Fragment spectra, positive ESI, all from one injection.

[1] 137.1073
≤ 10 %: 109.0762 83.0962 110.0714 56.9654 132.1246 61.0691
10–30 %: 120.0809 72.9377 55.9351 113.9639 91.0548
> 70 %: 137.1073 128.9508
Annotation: Ion formula C8H13N2+; adduct and structure open. May be an in-source fragment. Elutes at 90 s.

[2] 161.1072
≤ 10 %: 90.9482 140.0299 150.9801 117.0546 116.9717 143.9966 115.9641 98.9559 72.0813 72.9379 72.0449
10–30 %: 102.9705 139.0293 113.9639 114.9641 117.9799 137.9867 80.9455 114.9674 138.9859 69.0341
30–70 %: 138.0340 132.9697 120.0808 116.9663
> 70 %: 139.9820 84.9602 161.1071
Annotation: Ion formula C10H13N2+; adduct and structure open. This ion alone may not settle the call. Some main peaks are unassigned, so the spectrum may be mixed. Elutes at 92 s.

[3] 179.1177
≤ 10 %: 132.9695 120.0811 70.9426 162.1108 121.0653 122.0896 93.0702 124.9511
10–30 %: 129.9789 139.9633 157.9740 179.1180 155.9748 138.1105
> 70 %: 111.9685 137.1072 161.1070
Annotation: Ion formula C10H15N2O+; adduct and structure open. Elutes at 118 s.

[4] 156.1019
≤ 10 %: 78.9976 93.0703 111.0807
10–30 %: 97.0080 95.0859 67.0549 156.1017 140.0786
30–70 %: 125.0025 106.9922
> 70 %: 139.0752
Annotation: Ion formula C8H14NO2+; adduct and structure open. Elutes at 130 s.

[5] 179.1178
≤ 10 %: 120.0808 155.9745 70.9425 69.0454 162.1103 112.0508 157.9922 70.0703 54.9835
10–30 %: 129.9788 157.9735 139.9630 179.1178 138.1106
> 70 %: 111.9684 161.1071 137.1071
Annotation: Ion formula C10H15N2O+; adduct and structure open. Some main peaks are unassigned, so the spectrum may be mixed. Elutes at 147 s.

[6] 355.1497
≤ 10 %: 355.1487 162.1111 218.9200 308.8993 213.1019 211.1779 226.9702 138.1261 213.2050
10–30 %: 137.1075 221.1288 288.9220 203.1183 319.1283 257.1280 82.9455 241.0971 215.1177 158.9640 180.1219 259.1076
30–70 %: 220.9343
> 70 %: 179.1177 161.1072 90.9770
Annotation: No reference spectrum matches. No confident formula. Neutral losses: 2 H2O to 319.1283, C6H8O6 to 179.1177. Low-mass fragments fit 161.1072 C10H13N2+, 137.1075 C8H13N2+. Elutes at 152 s.

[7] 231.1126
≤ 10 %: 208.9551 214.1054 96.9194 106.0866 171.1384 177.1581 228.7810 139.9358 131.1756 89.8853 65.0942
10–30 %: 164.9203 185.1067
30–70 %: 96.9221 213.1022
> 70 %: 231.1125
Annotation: Tentative composition C13H15N2O2+. Elutes at 208 s.

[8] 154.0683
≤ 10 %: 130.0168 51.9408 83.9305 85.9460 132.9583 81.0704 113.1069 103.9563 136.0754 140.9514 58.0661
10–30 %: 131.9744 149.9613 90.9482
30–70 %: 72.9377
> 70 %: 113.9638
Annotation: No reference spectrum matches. No confident formula. Elutes at 229 s.

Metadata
Organism: Homo sapiens
Mass spectrometer: Q Exactive
Study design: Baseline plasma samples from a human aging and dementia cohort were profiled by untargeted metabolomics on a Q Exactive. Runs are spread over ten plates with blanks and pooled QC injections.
Material: blood plasma
Project: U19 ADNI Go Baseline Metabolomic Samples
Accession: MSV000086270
